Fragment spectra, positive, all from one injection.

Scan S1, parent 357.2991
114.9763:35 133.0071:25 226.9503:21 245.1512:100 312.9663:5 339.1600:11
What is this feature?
The ion is C21H41O4+. This scan alone may not settle the call. Much of the strong signal is not assigned to this ion. RT = 0.2 min

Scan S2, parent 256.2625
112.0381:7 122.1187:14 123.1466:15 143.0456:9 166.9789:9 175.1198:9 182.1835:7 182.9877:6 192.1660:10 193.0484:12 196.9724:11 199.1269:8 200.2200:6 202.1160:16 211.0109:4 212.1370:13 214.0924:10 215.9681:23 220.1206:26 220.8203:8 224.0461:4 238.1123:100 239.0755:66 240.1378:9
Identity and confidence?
Tentative composition C16H34NO+. RT = 0.1 min

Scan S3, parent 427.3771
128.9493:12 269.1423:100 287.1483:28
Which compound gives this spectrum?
The ion is C26H51O4+. This scan alone may not settle the call. Much of the strong signal is not assigned to this ion. RT = 0.5 min

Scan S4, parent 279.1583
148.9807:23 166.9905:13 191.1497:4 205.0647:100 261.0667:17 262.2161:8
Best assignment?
The ion is C16H23O4+. This scan alone may not settle the call. Much of the strong signal is not assigned to this ion. RT = 0.4 min

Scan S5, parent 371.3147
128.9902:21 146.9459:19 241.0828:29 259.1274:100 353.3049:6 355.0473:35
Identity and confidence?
The ion is C22H43O4+. This scan alone may not settle the call. Much of the strong signal is not assigned to this ion. RT = 0.5 min

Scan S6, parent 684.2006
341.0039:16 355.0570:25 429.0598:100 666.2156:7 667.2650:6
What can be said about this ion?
Likely siloxane background ion. This scan alone may not settle the call. RT = 0.7 min

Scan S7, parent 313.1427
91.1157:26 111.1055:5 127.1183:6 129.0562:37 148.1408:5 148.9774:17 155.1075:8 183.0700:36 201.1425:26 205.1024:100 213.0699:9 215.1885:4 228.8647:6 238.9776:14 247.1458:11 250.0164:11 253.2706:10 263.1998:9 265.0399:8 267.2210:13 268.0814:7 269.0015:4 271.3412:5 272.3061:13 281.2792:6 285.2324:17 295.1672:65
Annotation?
Tentative composition C19H21O4+. This scan alone may not settle the call. RT = 0.7 min

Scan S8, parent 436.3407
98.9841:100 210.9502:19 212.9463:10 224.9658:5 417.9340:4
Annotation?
Tentative composition C26H46NO4+. This scan alone may not settle the call. Much of the strong signal is not assigned to this ion. RT = 0.3 min

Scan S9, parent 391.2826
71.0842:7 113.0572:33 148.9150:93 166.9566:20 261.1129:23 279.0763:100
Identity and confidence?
Tentative composition C24H39O4+. This scan alone may not settle the call. Much of the strong signal is not assigned to this ion. RT = 0.1 min

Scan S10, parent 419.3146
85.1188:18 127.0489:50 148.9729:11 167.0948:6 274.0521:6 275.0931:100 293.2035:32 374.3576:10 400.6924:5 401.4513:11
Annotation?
Tentative composition C26H43O4+. This scan alone may not settle the call. Much of the strong signal is not assigned to this ion. RT = 0.5 min

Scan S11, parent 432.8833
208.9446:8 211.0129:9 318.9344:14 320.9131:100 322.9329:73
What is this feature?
Likely inorganic or metal-containing ion. RT = 0.1 min

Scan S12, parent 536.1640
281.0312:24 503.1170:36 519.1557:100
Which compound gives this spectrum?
Likely siloxane background ion. This scan alone may not settle the call. RT = 0.3 min

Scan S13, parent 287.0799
177.0671:100[C7H14O3P+] 287.0800:73[C9H21O6P2+ (precursor)]
Which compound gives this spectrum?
Tentative composition C9H21O6P2+. RT = 0.4 min.
Structure candidates for C9H20O6P2 [M+H]+, most likely first: CCC1(COP(C)(=O)OC)COP(C)(=O)OC1 29% | other 71%

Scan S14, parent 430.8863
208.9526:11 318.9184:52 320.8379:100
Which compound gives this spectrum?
Likely inorganic or metal-containing ion. RT = 0.1 min

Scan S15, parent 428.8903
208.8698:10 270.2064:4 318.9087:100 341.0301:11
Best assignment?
The ion is C9H16Cl6O4P+. This scan alone may not settle the call. Much of the strong signal is not assigned to this ion. RT = 0.3 min

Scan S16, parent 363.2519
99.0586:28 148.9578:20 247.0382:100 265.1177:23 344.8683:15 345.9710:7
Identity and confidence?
Tentative composition C22H35O4+. This scan alone may not settle the call. Much of the strong signal is not assigned to this ion. RT = 0.4 min

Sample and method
Source: Mus musculus
Mass spectrometer: LTQ Orbitrap Velos
Study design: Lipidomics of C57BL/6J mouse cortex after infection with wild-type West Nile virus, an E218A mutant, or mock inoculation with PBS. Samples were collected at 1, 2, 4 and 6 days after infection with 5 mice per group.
Material: brain cortex
Method: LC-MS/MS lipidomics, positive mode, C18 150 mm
Extract: MPLEx chloroform/methanol, lipid phase
Strain: C57BL/6J
Treatment: mock (PBS)
Time: 4 days
Dataset: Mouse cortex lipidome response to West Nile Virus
Tags: omics, lipidomics, WNV
Accession: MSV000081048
